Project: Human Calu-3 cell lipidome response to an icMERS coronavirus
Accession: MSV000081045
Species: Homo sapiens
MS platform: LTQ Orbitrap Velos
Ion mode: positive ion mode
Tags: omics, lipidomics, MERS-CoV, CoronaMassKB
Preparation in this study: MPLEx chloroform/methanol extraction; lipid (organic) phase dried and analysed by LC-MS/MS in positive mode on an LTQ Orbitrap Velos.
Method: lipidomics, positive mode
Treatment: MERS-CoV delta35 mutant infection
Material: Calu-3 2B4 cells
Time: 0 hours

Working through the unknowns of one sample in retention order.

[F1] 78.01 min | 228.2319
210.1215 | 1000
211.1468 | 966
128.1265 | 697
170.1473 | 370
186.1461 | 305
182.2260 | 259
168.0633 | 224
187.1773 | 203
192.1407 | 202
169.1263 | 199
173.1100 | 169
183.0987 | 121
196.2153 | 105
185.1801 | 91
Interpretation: Best ion formula, uncertain: C14H30NO+. Much of the strong signal is not assigned to this ion.

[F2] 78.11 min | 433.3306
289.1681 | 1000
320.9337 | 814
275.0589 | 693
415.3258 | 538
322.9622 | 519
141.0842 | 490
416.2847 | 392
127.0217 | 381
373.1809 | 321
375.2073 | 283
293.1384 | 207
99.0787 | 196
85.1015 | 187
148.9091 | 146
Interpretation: Best ion formula, uncertain: C27H45O4+. Much of the strong signal is not assigned to this ion.

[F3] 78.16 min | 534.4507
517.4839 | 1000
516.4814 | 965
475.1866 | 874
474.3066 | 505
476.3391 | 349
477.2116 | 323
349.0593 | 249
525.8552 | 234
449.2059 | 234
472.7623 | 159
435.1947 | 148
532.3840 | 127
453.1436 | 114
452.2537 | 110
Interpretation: Best ion formula, uncertain: C33H60NO4+. A better scan would help confirm this.
